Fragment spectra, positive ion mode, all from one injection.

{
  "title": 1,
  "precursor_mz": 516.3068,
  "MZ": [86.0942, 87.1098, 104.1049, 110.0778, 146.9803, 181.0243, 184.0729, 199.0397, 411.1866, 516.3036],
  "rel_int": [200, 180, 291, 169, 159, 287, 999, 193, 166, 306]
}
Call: A weak lead: LPC 18:4, C26H46NO7P, [M+H]+. Elutes at 362 s.

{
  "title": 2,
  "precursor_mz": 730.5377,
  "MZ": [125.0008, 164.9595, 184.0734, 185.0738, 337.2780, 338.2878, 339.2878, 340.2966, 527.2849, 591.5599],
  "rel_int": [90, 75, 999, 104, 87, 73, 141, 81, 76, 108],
  "annotation": ["C2H6O4P+", "", "", "", "", "", "C21H39O3+", "", "", ""]
}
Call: Likely the lipid PC 32:2 (C40H76NO8P, [M+H]+). Elutes at 444 s.

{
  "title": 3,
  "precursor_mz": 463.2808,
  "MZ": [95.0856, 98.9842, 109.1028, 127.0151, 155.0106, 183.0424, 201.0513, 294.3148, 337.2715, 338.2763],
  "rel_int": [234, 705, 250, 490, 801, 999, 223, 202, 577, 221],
  "annotation": ["C7H11+", "H4O4P+", "", "C2H8O4P+", "C3H8O5P+", "C5H12O5P+", "C5H14O6P+", "", "C21H37O3+", ""]
}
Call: Ion formula probably C23H44O7P+. Elutes at 450 s.
Structure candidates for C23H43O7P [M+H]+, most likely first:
- CCCCCC=CCC=CCCCCCCCC(=O)OCC(O)COP(=O)(O)OCC 38%
- none of these 62%

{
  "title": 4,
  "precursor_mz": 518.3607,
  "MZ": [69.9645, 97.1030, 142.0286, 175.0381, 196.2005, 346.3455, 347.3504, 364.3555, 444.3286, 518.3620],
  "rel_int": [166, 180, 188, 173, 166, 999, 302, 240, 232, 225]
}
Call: Ion formula probably C27H53NO6P+. This scan alone may not settle the call. Elutes at 472 s.

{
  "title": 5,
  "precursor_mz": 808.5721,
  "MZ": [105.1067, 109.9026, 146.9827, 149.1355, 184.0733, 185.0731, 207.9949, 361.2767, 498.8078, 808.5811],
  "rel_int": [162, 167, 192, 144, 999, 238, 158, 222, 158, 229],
  "annotation": ["", "", "", "", "", "", "", "C26H35N+•", "", ""]
}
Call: Ion formula probably C42H83NO11P+. Elutes at 477 s.
Structure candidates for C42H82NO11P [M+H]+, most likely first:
- CCCCCCCCCCCCCCCC(=O)OCC(COP(=O)([O-])OCC[N+](C)(C)C)OC(=O)CCCCCCCC1OOC(CCCCCCCC)O1 45%
- none of these 55%

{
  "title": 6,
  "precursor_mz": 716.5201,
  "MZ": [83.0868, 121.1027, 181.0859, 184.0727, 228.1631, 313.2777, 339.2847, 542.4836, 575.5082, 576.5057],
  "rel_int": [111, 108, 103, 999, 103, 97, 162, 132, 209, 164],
  "annotation": ["", "", "C10H13O3+", "", "", "", "", "", "", ""]
}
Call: Ion formula probably C39H75NO8P+. Elutes at 519 s.

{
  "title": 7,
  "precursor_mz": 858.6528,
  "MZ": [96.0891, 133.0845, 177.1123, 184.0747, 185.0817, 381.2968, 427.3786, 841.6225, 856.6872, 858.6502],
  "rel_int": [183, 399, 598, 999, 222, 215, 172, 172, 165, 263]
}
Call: No confident formula. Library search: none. Elutes at 548 s.

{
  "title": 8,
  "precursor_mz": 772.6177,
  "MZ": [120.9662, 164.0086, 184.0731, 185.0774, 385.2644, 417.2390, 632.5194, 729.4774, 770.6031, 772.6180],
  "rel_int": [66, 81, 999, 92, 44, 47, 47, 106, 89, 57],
  "annotation": ["", "", "", "", "", "C21H38O6P+", "", "", "", "precursor"]
}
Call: Likely the lipid PC O-36:2 (C44H86NO7P, [M+H]+). Elutes at 564 s.

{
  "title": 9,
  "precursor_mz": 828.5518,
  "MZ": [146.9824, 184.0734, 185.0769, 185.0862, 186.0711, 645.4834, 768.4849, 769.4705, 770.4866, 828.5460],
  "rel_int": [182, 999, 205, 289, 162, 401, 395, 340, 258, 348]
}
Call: Ion formula probably C46H80NNaO8P+. This ion alone may not settle the call. Elutes at 575 s.

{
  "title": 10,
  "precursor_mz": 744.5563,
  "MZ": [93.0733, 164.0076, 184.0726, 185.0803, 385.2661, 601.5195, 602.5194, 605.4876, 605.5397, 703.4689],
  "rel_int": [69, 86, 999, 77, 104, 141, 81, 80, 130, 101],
  "annotation": ["", "", "", "C9H13O4+", "", "C39H69O4+", "", "C34H70O6P+", "", ""]
}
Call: Ion formula probably C41H79NO8P+. Elutes at 600 s.

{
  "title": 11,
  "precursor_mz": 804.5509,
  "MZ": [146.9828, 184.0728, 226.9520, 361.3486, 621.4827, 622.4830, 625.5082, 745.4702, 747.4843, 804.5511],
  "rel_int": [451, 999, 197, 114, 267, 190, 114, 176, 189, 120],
  "annotation": ["", "", "", "C25H45O+", "", "", "", "", "C42H70NO8P+•", "precursor"]
}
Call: Likely the lipid PC 38:7 (C46H78NO8P, [M+H]+). Elutes at 797 s.

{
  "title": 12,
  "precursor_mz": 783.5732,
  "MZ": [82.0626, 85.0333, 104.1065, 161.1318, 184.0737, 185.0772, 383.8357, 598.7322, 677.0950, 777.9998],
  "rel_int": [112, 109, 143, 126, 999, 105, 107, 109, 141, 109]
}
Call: Low-mass fragments fit 161.1318 C12H17+, 104.1065 C5H14NO+. No confident formula. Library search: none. Elutes at 807 s.

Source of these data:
Sample origin: Homo sapiens
Acquired on: maXis
Material: sputum
Method: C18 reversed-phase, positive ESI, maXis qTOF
Study: Cross Sectional CF Sputum Samples
